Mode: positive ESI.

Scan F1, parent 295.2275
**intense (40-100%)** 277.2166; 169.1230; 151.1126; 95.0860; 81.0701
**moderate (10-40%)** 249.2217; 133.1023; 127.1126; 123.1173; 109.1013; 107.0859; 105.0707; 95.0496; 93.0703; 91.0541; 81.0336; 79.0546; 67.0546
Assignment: Tentatively the lipid FA 18:3;O (C18H30O3, [M+H]+). Estimated probability 0.70. tR 10.0 min.
Peak assignments: m/z 67.0546 C5H7+; m/z 79.0546 C6H7+; m/z 81.0336 C5H5O+; m/z 81.0701 C6H9+; m/z 91.0541 C7H7+; m/z 93.0703 C7H9+; m/z 95.0496 C6H7O+; m/z 95.0860 C7H11+; m/z 105.0707 C8H9+; m/z 107.0859 C8H11+; m/z 109.1013 C8H13+; m/z 123.1173 C9H15+; m/z 127.1126 C8H15O+; m/z 133.1023 C10H13+; m/z 151.1126 C10H15O+; m/z 169.1230 C10H17O2+; m/z 249.2217 C17H29O+ (loss of CH2O2); m/z 277.2166 C18H29O2+ (loss of H2O)

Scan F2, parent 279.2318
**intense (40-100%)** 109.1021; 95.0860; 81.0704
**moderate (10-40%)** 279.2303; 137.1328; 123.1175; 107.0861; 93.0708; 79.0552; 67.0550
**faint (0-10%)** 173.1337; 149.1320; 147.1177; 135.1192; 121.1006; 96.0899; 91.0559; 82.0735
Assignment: Probably FA 18:3, C18H30O2, as [M+H]+. Estimated probability 0.81. tR 9.5 min.
Peak assignments: m/z 67.0550 C5H7+; m/z 79.0552 C6H7+; m/z 81.0704 C6H9+; m/z 93.0708 C7H9+; m/z 95.0860 C7H11+; m/z 107.0861 C8H11+; m/z 109.1021 C8H13+; m/z 123.1175 C9H15+; m/z 137.1328 C10H17+; m/z 147.1177 C11H15+; m/z 279.2303 C18H31O2+ (precursor)

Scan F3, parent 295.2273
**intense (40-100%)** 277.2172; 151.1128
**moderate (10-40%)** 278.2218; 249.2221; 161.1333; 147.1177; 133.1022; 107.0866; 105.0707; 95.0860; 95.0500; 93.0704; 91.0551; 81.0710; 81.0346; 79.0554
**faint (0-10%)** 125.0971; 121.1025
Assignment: Tentatively the lipid FA 18:3;O (C18H30O3, [M+H]+). Estimated probability 0.55. tR 9.8 min.
Peak assignments: m/z 79.0554 C6H7+; m/z 81.0346 C5H5O+; m/z 81.0710 C6H9+; m/z 91.0551 C7H7+; m/z 93.0704 C7H9+; m/z 95.0500 C6H7O+; m/z 95.0860 C7H11+; m/z 105.0707 C8H9+; m/z 107.0866 C8H11+; m/z 121.1025 C9H13+; m/z 125.0971 C8H13O+; m/z 133.1022 C10H13+; m/z 147.1177 C11H15+; m/z 151.1128 C10H15O+; m/z 161.1333 C12H17+; m/z 249.2221 C17H29O+ (loss of CH2O2); m/z 277.2172 C18H29O2+ (loss of H2O)

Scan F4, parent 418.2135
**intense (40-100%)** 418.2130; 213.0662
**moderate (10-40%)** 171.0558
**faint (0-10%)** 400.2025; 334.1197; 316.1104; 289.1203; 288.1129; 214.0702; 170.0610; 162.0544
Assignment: C25H28N3O3+; most likely C25H27N3O3 as [M+H]+. No structure assigned. Estimated probability 0.78. tR 9.6 min.
Peak assignments: m/z 170.0610 C11H8NO+; m/z 171.0558 C10H7N2O+; m/z 213.0662 C12H9N2O2+; m/z 288.1129 C18H14N3O+; m/z 316.1104 C19H14N3O2+; m/z 334.1197 C19H16N3O3+ (loss of C6H12); m/z 400.2025 C25H26N3O2+ (loss of H2O); m/z 418.2130 C25H28N3O3+ (precursor)

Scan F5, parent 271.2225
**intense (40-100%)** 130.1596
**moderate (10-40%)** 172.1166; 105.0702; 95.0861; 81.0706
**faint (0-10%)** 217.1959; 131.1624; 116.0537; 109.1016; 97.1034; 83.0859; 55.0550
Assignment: By mass alone: 130.1596 C8H20N+, 109.1016 C8H13+, 95.0861 C7H11+, 83.0859 C6H11+, 81.0706 C6H9+, 55.0550 C4H7+. tR 10.0 min.

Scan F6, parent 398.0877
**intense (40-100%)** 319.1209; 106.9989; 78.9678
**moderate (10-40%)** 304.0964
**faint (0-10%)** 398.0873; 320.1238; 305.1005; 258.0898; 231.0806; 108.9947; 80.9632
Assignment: Tentative formulas, best first: C21H20NO3S2+ 0.22. tR 9.6 min.

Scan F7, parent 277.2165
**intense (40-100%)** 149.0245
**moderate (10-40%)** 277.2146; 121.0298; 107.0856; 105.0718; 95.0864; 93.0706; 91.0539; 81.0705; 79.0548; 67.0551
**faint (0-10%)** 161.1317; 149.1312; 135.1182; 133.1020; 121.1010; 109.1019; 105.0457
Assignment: Composition C18H29O2+; not identified further. Estimated probability 0.99. tR 10.0 min.
Peak assignments: m/z 67.0551 C5H7+; m/z 79.0548 C6H7+; m/z 81.0705 C6H9+; m/z 91.0539 C7H7+; m/z 93.0706 C7H9+; m/z 95.0864 C7H11+; m/z 107.0856 C8H11+; m/z 109.1019 C8H13+; m/z 121.0298 C7H5O2+; m/z 121.1010 C9H13+; m/z 133.1020 C10H13+; m/z 135.1182 C10H15+; m/z 277.2146 C18H29O2+ (precursor)

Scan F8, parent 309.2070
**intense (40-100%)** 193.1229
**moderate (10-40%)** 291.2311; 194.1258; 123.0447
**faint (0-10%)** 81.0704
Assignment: Best ion formula, uncertain: C18H29O4+. Estimated probability 0.79. tR 9.4 min.
Peak assignments: m/z 81.0704 C6H9+; m/z 123.0447 C7H7O2+; m/z 193.1229 C12H17O2+

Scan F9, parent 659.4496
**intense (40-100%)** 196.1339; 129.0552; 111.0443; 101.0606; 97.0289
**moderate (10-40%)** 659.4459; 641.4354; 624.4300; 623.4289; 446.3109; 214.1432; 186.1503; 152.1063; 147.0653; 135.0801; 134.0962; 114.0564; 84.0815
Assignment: Neutral losses: 2 H2O to 623.4289. By mass alone: 134.0962 C9H12N+, 114.0564 C5H8NO2+, 101.0606 C5H9O2+, 97.0289 C5H5O2+, 84.0815 C5H10N+. tR 10.0 min.

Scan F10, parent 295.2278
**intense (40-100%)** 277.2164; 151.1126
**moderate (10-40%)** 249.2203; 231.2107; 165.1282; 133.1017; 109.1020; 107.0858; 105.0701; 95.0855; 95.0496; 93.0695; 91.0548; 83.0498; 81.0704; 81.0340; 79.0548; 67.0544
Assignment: Probably FA 18:3;O, C18H30O3, as [M+H]+. Estimated probability 0.71. tR 9.8 min.
Peak assignments: m/z 67.0544 C5H7+; m/z 79.0548 C6H7+; m/z 81.0340 C5H5O+; m/z 81.0704 C6H9+; m/z 83.0498 C5H7O+; m/z 91.0548 C7H7+; m/z 93.0695 C7H9+; m/z 95.0496 C6H7O+; m/z 95.0855 C7H11+; m/z 105.0701 C8H9+; m/z 107.0858 C8H11+; m/z 109.1020 C8H13+; m/z 133.1017 C10H13+; m/z 151.1126 C10H15O+; m/z 165.1282 C11H17O+; m/z 231.2107 C17H27+ (loss of CH2O2 + H2O); m/z 277.2164 C18H29O2+ (loss of H2O)

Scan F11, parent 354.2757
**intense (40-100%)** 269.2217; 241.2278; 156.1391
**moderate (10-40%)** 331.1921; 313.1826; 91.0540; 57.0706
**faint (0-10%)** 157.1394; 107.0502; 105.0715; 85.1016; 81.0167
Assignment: Best ion formula, uncertain: C19H36N3O3+. Estimated probability 0.50. tR 9.4 min.
Peak assignments: m/z 57.0706 C4H9+; m/z 85.1016 C6H13+; m/z 91.0540 C7H7+; m/z 107.0502 C7H7O+; m/z 156.1391 C9H18NO+; m/z 241.2278 C14H29N2O+

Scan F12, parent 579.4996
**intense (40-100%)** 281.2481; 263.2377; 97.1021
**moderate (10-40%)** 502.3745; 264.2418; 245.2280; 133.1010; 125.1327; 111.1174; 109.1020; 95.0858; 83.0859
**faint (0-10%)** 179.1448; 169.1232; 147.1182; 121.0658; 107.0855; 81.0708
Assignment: C36H67O5+; most likely C36H66O5 as [M+H]+. No structure assigned. Estimated probability 0.89. tR 9.8 min.
Peak assignments: m/z 81.0708 C6H9+; m/z 83.0859 C6H11+; m/z 95.0858 C7H11+; m/z 97.1021 C7H13+; m/z 107.0855 C8H11+; m/z 109.1020 C8H13+; m/z 111.1174 C8H15+; m/z 121.0658 C8H9O+; m/z 125.1327 C9H17+; m/z 133.1010 C10H13+; m/z 147.1182 C11H15+; m/z 169.1232 C10H17O2+; m/z 179.1448 C12H19O+; m/z 245.2280 C18H29+; m/z 263.2377 C18H31O+; m/z 281.2481 C18H33O2+
Chance of each structure for C36H66O5 [M+H]+: CCCCCCC(O)CC=CCCCCCCCC(=O)OC(CC=CCCCCCCCC(=O)O)CCCCCC (0.22); CCCCCC=CCC(CCCCCCCCC(=O)O)OC(CC=CCCCCC)CCCCCCCCC(=O)O (0.05); 10-[(Z)-10-hydroxyoctadec-12-enoyl]oxyoctadec-12-enoic acid, CCCCCC=CCC(O)CCCCCCCCC(=O)OC(CC=CCCCCC)CCCCCCCCC(=O)O (0.05); CCCCCCC(CC=CCCCCCCCC(=O)O)OC(CC=CCCCCCCCC(=O)O)CCCCCC (0.04); something else (0.64)

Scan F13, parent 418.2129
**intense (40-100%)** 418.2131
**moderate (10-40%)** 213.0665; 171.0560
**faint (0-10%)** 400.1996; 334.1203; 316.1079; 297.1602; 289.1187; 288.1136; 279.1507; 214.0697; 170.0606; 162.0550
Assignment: C25H28N3O3+; most likely C25H27N3O3 as [M+H]+. No structure assigned. Estimated probability 0.78. tR 9.6 min.
Peak assignments: m/z 162.0550 C9H8NO2+; m/z 170.0606 C11H8NO+; m/z 171.0560 C10H7N2O+; m/z 213.0665 C12H9N2O2+; m/z 279.1507 C18H19N2O+; m/z 288.1136 C18H14N3O+; m/z 297.1602 C18H21N2O2+; m/z 316.1079 C19H14N3O2+; m/z 334.1203 C19H16N3O3+ (loss of C6H12); m/z 418.2131 C25H28N3O3+ (precursor)

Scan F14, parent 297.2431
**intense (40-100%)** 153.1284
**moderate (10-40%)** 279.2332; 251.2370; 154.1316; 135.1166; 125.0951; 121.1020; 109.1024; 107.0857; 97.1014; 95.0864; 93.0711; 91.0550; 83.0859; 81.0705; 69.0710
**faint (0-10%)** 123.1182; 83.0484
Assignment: Probably FA 18:2;O, C18H32O3, as [M+H]+. Estimated probability 0.87. tR 10.1 min.
Peak assignments: m/z 69.0710 C5H9+; m/z 81.0705 C6H9+; m/z 83.0859 C6H11+; m/z 91.0550 C7H7+; m/z 93.0711 C7H9+; m/z 95.0864 C7H11+; m/z 97.1014 C7H13+; m/z 107.0857 C8H11+; m/z 109.1024 C8H13+; m/z 121.1020 C9H13+; m/z 123.1182 C9H15+; m/z 135.1166 C10H15+; m/z 153.1284 C10H17O+; m/z 251.2370 C17H31O+ (loss of CH2O2); m/z 279.2332 C18H31O2+ (loss of H2O)

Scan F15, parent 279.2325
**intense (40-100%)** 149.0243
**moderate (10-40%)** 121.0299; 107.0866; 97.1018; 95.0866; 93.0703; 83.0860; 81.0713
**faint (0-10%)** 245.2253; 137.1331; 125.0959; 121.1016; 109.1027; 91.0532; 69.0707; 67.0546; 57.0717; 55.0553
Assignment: Composition C18H31O2+; not identified further. May be an in-source fragment. tR 10.0 min.

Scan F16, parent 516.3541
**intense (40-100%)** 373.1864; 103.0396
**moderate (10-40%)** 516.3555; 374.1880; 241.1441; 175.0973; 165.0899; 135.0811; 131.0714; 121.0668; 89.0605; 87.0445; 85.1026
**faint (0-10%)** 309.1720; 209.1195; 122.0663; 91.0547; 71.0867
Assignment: Tentatively CCCCCCCCCc1ccc(OCCOCCOCCOCCOCCOCC(=O)O)cc1 or a related isomer (C27H46O8, [M+NH4]+). Estimated probability 0.52. tR 10.1 min.
Peak assignments: m/z 71.0867 C5H11+; m/z 87.0445 C4H7O2+; m/z 91.0547 C7H7+; m/z 103.0396 C4H7O3+; m/z 131.0714 C6H11O3+; m/z 135.0811 C9H11O+; m/z 175.0973 C8H15O4+; m/z 241.1441 C13H21O4+; m/z 373.1864 C18H29O8+; m/z 516.3555 C27H50NO8+ (precursor)
Chance of each structure for C27H46O8 [M+NH4]+: CCCCCCCCCc1ccc(OCCOCCOCCOCCOCCOCC(=O)O)cc1 (0.42); CCC(C)CCC(CC)c1ccc(OCCOCCOCCOCCOCCOCC(=O)O)cc1 (0.08); something else (0.50)

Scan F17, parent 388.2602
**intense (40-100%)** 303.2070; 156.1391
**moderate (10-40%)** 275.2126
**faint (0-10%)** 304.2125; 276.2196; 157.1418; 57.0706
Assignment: Best ion formula, uncertain: C22H34N3O3+. Estimated probability 0.63. tR 9.4 min.
Peak assignments: m/z 57.0706 C4H9+; m/z 156.1391 C9H18NO+; m/z 275.2126 C17H27N2O+; m/z 303.2070 C18H27N2O2+ (loss of C4H7NO)

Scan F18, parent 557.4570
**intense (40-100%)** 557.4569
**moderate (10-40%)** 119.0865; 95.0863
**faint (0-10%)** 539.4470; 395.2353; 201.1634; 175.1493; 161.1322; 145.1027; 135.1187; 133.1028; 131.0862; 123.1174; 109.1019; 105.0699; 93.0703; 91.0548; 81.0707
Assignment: Neutral losses: H2O to 539.4470. By mass alone: 145.1027 C11H13+, 131.0862 C10H11+, 123.1174 C9H15+, 119.0865 C9H11+, 109.1019 C8H13+, 105.0699 C8H9+, 95.0863 C7H11+, 93.0703 C7H9+, 91.0548 C7H7+, 81.0707 C6H9+. tR 9.6 min.

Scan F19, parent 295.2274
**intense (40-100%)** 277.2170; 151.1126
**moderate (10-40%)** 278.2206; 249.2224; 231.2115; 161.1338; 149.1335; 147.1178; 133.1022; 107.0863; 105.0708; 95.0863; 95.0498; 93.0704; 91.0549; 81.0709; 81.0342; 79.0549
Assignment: Tentatively the lipid FA 18:3;O (C18H30O3, [M+H]+). Estimated probability 0.55. tR 9.9 min.
Peak assignments: m/z 79.0549 C6H7+; m/z 81.0342 C5H5O+; m/z 81.0709 C6H9+; m/z 91.0549 C7H7+; m/z 93.0704 C7H9+; m/z 95.0498 C6H7O+; m/z 95.0863 C7H11+; m/z 105.0708 C8H9+; m/z 107.0863 C8H11+; m/z 133.1022 C10H13+; m/z 147.1178 C11H15+; m/z 149.1335 C11H17+; m/z 151.1126 C10H15O+; m/z 161.1338 C12H17+; m/z 231.2115 C17H27+ (loss of CH2O2 + H2O); m/z 249.2224 C17H29O+ (loss of CH2O2); m/z 277.2170 C18H29O2+ (loss of H2O)

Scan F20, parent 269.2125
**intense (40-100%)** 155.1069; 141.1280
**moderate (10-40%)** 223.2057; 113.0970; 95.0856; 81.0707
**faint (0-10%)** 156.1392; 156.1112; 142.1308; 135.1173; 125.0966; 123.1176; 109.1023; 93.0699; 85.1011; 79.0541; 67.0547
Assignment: Tentatively the lipid FA 16:2;O (C16H28O3, [M+H]+). Estimated probability 0.55. tR 9.4 min.
Peak assignments: m/z 67.0547 C5H7+; m/z 79.0541 C6H7+; m/z 81.0707 C6H9+; m/z 85.1011 C6H13+; m/z 93.0699 C7H9+; m/z 95.0856 C7H11+; m/z 109.1023 C8H13+; m/z 113.0970 C7H13O+; m/z 123.1176 C9H15+; m/z 125.0966 C8H13O+; m/z 135.1173 C10H15+; m/z 141.1280 C9H17O+; m/z 155.1069 C9H15O2+; m/z 223.2057 C15H27O+ (loss of CH2O2)

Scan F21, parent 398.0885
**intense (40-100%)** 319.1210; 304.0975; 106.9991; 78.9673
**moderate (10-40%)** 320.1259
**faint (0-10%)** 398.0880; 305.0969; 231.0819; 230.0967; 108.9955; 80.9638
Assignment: Tentative formulas, best first: C21H20NO3S2+ 0.77. The first would be C21H19NO3S2 as [M+H]+. Assuming C21H20NO3S2+: main product ions: 304.0975 C19H14NO3+, 231.0819 C17H11O+, 230.0967 C17H12N+, 108.9955 C2H5O3S+, 106.9991 C3H7S2+, 80.9638 HO3S+, 78.9673 CH3S2+. tR 9.7 min.

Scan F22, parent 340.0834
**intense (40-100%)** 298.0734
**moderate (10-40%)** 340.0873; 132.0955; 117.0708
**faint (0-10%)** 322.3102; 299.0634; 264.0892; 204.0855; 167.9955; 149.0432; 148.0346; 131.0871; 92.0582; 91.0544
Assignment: Neutral losses: C2H2O to 298.0734. By mass alone: 117.0708 C9H9+, 91.0544 C7H7+. tR 9.9 min.

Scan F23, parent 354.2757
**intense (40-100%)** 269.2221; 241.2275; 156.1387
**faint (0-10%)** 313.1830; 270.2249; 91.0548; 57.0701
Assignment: Best ion formula, uncertain: C19H36N3O3+. Estimated probability 0.50. tR 9.4 min.
Peak assignments: m/z 57.0701 C4H9+; m/z 91.0548 C7H7+; m/z 156.1387 C9H18NO+; m/z 241.2275 C14H29N2O+; m/z 269.2221 C15H29N2O2+ (loss of C4H7NO)

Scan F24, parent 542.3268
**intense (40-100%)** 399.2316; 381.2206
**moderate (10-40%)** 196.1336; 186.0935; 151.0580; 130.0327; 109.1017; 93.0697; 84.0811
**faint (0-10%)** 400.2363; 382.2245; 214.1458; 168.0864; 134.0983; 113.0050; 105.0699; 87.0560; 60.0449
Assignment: By mass alone: 109.1017 C8H13+, 105.0699 C8H9+, 93.0697 C7H9+, 84.0811 C5H10N+, 60.0449 C2H6NO+. tR 9.3 min.

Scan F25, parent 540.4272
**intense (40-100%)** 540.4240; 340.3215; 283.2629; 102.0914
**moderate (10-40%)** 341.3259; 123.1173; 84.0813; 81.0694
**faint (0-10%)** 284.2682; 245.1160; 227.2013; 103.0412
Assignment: Tentative formulas, best first: C31H58NO6+ 0.90. Assuming C31H58NO6+: fragment formulas: 340.3215 C21H42NO2+, 283.2629 C18H35O2+, 227.2013 C14H27O2+, 123.1173 C9H15+, 81.0694 C6H9+. tR 10.1 min.

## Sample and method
Sample origin: Streptomyces sp. BRA-346
Instrument: ESI-qQTOF Impact II
Study design: Streptomyces sp. BRA-346 was cultured in A1 medium with or without chemical elicitors to induce epoxyketone peptide production. Crude ethyl acetate extracts and 50% methanol C8 fractions were compared by UPLC-MS/MS and molecular networking.
Treatment: ampicillin
Dose: 100 ug/ml
Medium: A1 medium
Study: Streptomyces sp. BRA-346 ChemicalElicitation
